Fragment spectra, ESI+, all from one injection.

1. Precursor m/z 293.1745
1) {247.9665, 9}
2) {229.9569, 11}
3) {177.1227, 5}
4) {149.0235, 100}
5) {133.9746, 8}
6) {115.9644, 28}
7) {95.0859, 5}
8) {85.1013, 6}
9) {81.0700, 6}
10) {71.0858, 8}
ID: Tentatively 2-nonoxycarbonylbenzoic acid, CCCCCCCCCOC(=O)c1ccccc1C(=O)O or a related isomer (C17H24O4, [M+H]+). Likely class: Benzene and substituted derivatives. RT = 2.8 min.
Possible structures for C17H24O4 [M+H]+ (probability): monoisononyl phthalate, CC(C)CCCCCCOC(=O)c1ccccc1C(=O)O (0.18) | 2-nonoxycarbonylbenzoic acid, CCCCCCCCCOC(=O)c1ccccc1C(=O)O (0.17) | not listed (0.65)
Fragment ions: 71.0858 C5H11+ | 81.0700 C6H9+ | 85.1013 C6H13+ | 95.0859 C7H11+ | 149.0235 C8H5O3+

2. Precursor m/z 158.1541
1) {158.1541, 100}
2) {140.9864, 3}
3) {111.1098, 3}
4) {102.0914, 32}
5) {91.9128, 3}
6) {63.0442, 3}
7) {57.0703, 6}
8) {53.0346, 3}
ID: C9H20NO+; most likely C9H19NO as [M+H]+. No structure assigned. RT = 2.8 min.
Possible structures for C9H19NO [M+H]+ (probability): N,N-dibutylformamide, CCCCN(C=O)CCCC (0.44) | N-tert-butyl-2,2-dimethylpropanamide, CC(C)(C)NC(=O)C(C)(C)C (0.06) | not listed (0.50)
Fragment ions: 57.0703 C4H9+ | 102.0914 C5H12NO+ (C4H8 lost) | 158.1541 precursor

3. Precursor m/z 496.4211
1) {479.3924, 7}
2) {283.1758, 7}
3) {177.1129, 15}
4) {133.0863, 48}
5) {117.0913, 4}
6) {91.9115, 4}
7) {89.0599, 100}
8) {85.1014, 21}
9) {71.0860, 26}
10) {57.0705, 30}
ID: Tentatively 3,6,9,12,15,18-Hexaoxadotriacontan-1-ol, CCCCCCCCCCCCCCOCCOCCOCCOCCOCCOCCO or a related isomer (C26H54O7, [M+NH4]+). RT = 2.8 min.
Possible structures for C26H54O7 [M+NH4]+ (probability): 3,6,9,12,15,18-Hexaoxadotriacontan-1-ol, CCCCCCCCCCCCCCOCCOCCOCCOCCOCCOCCO (0.35) | not listed (0.65)
Fragment ions: 57.0705 C4H9+ | 71.0860 C5H11+ | 85.1014 C6H13+ | 117.0913 C6H13O2+ | 283.1758 C12H27O7+ | 479.3924 C26H55O7+ (NH3 lost)

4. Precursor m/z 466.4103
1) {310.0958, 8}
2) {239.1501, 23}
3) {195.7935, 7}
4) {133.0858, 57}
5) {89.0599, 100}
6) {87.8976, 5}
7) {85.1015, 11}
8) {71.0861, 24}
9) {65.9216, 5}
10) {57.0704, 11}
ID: Tentatively CCCCCCCCCCCCCCCOCCOCCOCCOCCOCCO or a related isomer (C25H52O6, [M+NH4]+). Likely class: Organooxygen compounds. RT = 2.9 min.
Possible structures for C25H52O6 [M+NH4]+ (probability): CCCCCCCCCCCCCCCOCCOCCOCCOCCOCCO (0.57) | not listed (0.43)
Fragment ions: 57.0704 C4H9+ | 71.0861 C5H11+ | 85.1015 C6H13+ | 239.1501 C10H23O6+

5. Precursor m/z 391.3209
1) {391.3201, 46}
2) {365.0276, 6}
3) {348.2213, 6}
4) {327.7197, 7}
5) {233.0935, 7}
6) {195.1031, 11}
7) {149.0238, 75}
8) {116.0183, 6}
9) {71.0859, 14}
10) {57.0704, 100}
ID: Tentative composition C25H43O3+. RT = 2.9 min.
Possible structures for C25H42O3 [M+H]+ (probability): Octyl-3,5-di-tert-butyl-4-hydroxyhydrocinnamate, CCCCCCCCOC(=O)CCc1cc(C(C)(C)C)c(O)c(C(C)(C)C)c1 (0.17) | not listed (0.83)
Fragment ions: 57.0704 C4H9+ | 71.0859 C5H11+ | 391.3201 precursor

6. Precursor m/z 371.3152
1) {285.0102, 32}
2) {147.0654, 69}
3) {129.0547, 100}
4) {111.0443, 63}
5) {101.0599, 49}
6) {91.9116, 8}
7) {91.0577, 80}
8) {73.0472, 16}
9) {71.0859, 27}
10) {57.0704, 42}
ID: Tentatively Di(2-ethylhexyl) adipate, CCCCC(CC)COC(=O)CCCCC(=O)OCC(CC)CCCC (C22H42O4, [M+H]+). Likely class: Fatty Acyls. RT = 2.9 min.
Possible structures for C22H42O4 [M+H]+ (probability): Di(2-ethylhexyl) adipate, CCCCC(CC)COC(=O)CCCCC(=O)OCC(CC)CCCC (0.62) | Dioctyl adipate, CCCCCCCCOC(=O)CCCCC(=O)OCCCCCCCC (0.07) | not listed (0.31)
Fragment ions: 57.0704 C4H9+ | 71.0859 C5H11+ | 101.0599 C5H9O2+ | 111.0443 C6H7O2+ | 129.0547 C6H9O3+ | 147.0654 C6H11O4+

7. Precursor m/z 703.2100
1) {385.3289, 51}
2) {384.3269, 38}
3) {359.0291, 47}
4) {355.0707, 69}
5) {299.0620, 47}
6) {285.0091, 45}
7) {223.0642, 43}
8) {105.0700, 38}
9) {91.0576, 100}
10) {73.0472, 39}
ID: Likely siloxane background ion. RT = 3.0 min

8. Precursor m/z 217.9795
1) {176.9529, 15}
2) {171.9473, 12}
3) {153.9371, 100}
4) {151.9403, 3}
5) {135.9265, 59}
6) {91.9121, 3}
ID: Likely inorganic or metal-containing ion. RT = 3.1 min

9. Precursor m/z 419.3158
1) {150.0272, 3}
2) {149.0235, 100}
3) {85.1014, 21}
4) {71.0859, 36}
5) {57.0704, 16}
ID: C26H43O4+; most likely C26H42O4 as [M+H]+. No structure assigned. Likely class: Benzene and substituted derivatives. RT = 3.2 min.
Possible structures for C26H42O4 [M+H]+ (probability): Diisononyl phthalate, CC(C)CCCCCCOC(=O)c1ccccc1C(=O)OCCCCCCC(C)C (0.30) | Bis(3,5,5-trimethylhexyl) phthalate, CC(CCOC(=O)c1ccccc1C(=O)OCCC(C)CC(C)(C)C)CC(C)(C)C (0.05) | bis(2,4-dimethylheptyl) benzene-1,2-dicarboxylate, CCCC(C)CC(C)COC(=O)c1ccccc1C(=O)OCC(C)CC(C)CCC (0.03) | not listed (0.62)
Fragment ions: 57.0704 C4H9+ | 71.0859 C5H11+ | 85.1014 C6H13+ | 149.0235 C8H5O3+

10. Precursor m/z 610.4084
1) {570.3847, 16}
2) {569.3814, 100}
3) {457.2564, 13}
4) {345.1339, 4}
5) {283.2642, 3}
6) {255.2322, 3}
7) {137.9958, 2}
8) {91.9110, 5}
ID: Formula candidates: C30H61NO9P+ 0.55. The first would be C30H60NO9P as [M+H]+. If C30H61NO9P+: main product ions: 569.3814 C28H58O9P+, 457.2564 C20H42O9P+. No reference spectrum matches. RT = 3.8 min

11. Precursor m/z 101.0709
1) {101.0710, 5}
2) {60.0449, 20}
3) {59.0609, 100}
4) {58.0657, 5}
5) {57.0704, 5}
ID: C4H9N2O+; most likely C4H8N2O as [M+H]+. No structure assigned. RT = 4.2 min.
Possible structures for C4H8N2O [M+H]+ (probability): N-(1-aminoethylidene)acetamide, CC(=O)N=C(C)N (0.10) | N-(methyliminomethyl)acetamide, CN=CNC(C)=O (0.05) | not listed (0.85)
Fragment ions: 58.0657 C3H8N+ (HNCO lost) | 59.0609 C2H7N2+ (C2H2O lost) | 60.0449 C2H6NO+ (C2H3N lost) | 101.0710 precursor

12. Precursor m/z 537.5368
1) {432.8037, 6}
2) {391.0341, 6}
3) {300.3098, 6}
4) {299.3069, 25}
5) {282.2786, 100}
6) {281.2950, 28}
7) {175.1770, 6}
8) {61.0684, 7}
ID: Tentatively N-[2-(hexadecanoylamino)ethyl]hexadecanamide, CCCCCCCCCCCCCCCC(=O)NCCNC(=O)CCCCCCCCCCCCCCC or a related isomer (C34H68N2O2, [M+H]+). RT = 4.2 min.
Possible structures for C34H68N2O2 [M+H]+ (probability): N-[2-(hexadecanoylamino)ethyl]hexadecanamide, CCCCCCCCCCCCCCCC(=O)NCCNC(=O)CCCCCCCCCCCCCCC (0.42) | 2-hexyl-N-[2-(2-hexyldecanoylamino)ethyl]decanamide, CCCCCCCCC(CCCCCC)C(=O)NCCNC(=O)C(CCCCCC)CCCCCCCC (0.04) | not listed (0.54)
Fragment ions: 281.2950 C18H37N2+ | 282.2786 C18H36NO+ | 299.3069 C18H39N2O+

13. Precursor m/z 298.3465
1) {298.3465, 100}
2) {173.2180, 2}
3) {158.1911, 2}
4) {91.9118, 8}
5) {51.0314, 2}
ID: Composition C20H44N+; not identified further. RT = 5.8 min

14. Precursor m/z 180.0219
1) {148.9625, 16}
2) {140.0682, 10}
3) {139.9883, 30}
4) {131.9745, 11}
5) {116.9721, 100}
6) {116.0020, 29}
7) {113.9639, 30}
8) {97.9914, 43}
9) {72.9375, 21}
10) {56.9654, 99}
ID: Likely inorganic or metal-containing ion. RT = 6.6 min

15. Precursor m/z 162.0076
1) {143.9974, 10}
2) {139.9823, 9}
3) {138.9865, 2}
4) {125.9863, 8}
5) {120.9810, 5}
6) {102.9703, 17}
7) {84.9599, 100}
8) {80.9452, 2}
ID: Likely metal adduct ion. RT = 8.2 min

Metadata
Mass spectrometer: Q Exactive
Run type: blank
Title: ONR Primary - Rat - fecal
Tags: ONR, Stool, metabolomics, sleep, GNPS
